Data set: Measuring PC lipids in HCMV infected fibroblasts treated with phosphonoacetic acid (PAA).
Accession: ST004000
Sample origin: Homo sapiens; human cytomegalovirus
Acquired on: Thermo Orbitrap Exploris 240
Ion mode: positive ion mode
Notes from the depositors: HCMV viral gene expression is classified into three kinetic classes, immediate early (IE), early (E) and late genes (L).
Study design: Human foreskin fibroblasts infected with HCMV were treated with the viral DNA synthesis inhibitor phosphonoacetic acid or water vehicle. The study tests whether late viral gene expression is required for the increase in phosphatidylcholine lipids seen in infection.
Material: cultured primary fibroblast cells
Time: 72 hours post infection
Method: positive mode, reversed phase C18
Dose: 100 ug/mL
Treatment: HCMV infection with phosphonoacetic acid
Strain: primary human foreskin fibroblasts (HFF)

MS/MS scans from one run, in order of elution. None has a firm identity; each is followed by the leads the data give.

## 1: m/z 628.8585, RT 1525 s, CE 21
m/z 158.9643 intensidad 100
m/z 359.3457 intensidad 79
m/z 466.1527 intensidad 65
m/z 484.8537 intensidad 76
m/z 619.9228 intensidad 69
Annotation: Likely inorganic or metal-containing ion.

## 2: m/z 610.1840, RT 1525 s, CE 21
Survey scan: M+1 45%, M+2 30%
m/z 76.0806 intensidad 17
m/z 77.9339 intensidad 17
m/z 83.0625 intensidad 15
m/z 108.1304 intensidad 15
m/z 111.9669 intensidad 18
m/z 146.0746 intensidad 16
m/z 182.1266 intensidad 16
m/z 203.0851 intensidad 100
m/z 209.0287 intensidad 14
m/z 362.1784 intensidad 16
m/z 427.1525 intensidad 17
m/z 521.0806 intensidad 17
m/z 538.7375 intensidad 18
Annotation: Likely siloxane background ion. A better scan would help confirm this.

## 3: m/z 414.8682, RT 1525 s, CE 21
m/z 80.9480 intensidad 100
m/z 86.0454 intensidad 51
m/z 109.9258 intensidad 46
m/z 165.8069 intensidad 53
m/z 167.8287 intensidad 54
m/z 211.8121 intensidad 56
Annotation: Likely inorganic or metal-containing ion. The spectrum may be mixed.

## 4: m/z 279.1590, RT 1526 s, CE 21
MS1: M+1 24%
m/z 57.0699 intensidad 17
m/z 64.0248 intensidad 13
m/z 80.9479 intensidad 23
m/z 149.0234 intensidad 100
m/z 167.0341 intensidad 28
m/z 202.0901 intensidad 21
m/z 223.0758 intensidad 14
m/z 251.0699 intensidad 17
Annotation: Ion C16H23O4+, likely [M+H]+ of C16H22O4; structure open. Likely class: Benzene and substituted derivatives. A better scan would help confirm this.
Possible structures for C16H22O4 [M+H]+ (probability): 19% Octyl hydrogen phthalate, CCCCCCCCOC(=O)c1ccccc1C(=O)O | 4% Diisobutyl phthalate, CC(C)COC(=O)c1ccccc1C(=O)OCC(C)C | 3% O=C1CCC2(CC1)OOC1(O2)C2CC3CC(C2)CC1C3 | 74% none of these
Assigned peaks: 57.0699 = C4H9+ | 149.0234 = C8H5O3+ | 167.0341 = C8H7O4+

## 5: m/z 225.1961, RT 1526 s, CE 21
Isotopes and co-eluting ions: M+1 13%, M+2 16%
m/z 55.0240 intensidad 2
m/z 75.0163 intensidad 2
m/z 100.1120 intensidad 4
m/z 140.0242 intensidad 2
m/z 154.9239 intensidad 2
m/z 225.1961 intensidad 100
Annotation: Tentative composition C13H25N2O+.

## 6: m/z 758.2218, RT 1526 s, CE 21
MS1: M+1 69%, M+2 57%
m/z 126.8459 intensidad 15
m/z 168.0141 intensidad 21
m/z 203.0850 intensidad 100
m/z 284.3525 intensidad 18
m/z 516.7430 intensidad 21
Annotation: Likely siloxane background ion. A better scan would help confirm this.

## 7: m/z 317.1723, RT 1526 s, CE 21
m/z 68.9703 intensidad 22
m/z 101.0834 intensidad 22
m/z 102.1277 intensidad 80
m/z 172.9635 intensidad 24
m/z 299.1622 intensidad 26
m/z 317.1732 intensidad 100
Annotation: Tentative composition C17H26NaO4+. Another ion of the same compound would help confirm this. Some main peaks are unassigned, so the spectrum may be mixed. The spectrum may be mixed.

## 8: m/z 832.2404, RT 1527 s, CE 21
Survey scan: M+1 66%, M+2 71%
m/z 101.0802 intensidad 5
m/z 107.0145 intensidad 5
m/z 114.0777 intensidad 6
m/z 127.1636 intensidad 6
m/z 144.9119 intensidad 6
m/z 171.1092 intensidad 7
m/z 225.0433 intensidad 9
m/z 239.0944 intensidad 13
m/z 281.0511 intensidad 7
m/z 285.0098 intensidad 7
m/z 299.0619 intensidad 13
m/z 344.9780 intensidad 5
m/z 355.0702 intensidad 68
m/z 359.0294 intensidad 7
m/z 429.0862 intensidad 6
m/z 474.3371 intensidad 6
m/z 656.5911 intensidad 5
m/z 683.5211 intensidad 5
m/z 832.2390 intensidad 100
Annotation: Likely siloxane background ion. A better scan would help confirm this.

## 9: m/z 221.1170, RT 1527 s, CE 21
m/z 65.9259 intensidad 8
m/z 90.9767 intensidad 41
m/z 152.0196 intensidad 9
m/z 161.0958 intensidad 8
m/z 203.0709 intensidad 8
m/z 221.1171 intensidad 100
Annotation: Tentative composition C13H17O3+. A better scan would help confirm this. The spectrum may be mixed.

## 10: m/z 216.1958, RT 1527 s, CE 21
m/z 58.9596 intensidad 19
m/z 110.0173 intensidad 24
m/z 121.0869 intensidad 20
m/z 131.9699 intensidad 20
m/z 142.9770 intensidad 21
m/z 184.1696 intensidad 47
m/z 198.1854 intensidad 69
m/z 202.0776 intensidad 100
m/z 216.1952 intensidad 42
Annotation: The ion is C12H26NO2+. Some main peaks are unassigned, so the spectrum may be mixed.

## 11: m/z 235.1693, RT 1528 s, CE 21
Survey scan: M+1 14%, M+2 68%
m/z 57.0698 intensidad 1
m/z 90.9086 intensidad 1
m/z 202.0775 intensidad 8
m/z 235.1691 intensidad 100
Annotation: Tentative composition C15H23O2+. A better scan would help confirm this.

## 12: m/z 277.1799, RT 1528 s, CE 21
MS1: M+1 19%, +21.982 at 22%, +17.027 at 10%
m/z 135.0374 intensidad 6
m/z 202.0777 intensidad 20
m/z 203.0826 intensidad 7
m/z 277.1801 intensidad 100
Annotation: The ion is C17H25O3+. A better scan would help confirm this.

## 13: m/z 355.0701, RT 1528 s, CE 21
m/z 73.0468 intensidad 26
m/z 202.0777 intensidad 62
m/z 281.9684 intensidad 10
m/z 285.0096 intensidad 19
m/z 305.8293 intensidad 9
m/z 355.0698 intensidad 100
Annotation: Likely siloxane background ion. A better scan would help confirm this.

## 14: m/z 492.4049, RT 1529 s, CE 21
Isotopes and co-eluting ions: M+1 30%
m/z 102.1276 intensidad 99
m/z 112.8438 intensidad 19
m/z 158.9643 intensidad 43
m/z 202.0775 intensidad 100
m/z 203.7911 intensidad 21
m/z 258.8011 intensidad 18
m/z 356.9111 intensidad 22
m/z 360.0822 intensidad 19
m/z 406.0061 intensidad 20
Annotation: Tentative composition C30H54NO4+. A better scan would help confirm this.

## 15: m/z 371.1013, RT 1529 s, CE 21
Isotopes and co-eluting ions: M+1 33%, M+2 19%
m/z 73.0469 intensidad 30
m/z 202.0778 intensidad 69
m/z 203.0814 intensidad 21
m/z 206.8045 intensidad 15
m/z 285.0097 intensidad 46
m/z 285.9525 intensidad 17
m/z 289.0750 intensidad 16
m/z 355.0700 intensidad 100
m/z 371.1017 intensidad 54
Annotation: Likely siloxane background ion.

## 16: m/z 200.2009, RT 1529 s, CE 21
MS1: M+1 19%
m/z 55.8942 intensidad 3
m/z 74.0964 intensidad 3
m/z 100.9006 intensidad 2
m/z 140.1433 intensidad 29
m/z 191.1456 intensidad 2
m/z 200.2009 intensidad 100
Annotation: Ion C12H26NO+, likely [M+H]+ of C12H25NO; structure open.
Assigned peaks: 74.0964 = C4H12N+ | 140.1433 = C9H18N+ (loss of C3H8O) | 200.2009 = C12H26NO+ (precursor)

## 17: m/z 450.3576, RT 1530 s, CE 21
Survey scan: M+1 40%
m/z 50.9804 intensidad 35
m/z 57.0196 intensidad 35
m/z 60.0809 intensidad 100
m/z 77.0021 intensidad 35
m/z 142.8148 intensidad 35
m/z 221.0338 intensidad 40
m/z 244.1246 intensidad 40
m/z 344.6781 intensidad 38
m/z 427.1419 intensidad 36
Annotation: Tentative composition C27H48NO4+. A better scan would help confirm this.

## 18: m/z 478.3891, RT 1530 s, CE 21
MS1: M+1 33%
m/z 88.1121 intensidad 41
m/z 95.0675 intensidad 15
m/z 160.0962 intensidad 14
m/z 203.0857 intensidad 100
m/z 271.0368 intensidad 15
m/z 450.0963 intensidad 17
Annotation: The ion is C29H52NO4+.

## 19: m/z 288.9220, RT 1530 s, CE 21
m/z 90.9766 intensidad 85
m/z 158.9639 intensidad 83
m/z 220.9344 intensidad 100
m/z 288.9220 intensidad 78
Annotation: Likely inorganic or metal-containing ion. A better scan would help confirm this.

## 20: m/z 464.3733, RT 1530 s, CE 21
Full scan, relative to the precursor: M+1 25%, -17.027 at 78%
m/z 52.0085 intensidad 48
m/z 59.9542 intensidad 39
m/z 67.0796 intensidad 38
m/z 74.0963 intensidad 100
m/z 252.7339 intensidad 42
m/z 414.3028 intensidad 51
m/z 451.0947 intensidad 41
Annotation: Tentative composition C28H50NO4+. Some main peaks are unassigned, so the spectrum may be mixed.

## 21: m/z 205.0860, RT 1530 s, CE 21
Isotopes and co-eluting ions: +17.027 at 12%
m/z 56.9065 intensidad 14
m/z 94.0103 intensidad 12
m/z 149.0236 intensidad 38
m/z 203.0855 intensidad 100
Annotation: Tentative composition C12H13O3+.

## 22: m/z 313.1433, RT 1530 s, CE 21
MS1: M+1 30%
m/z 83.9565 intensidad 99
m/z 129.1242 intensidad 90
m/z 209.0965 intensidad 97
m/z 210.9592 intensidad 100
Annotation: Tentative composition C19H21O4+. Some main peaks are unassigned, so the spectrum may be mixed.
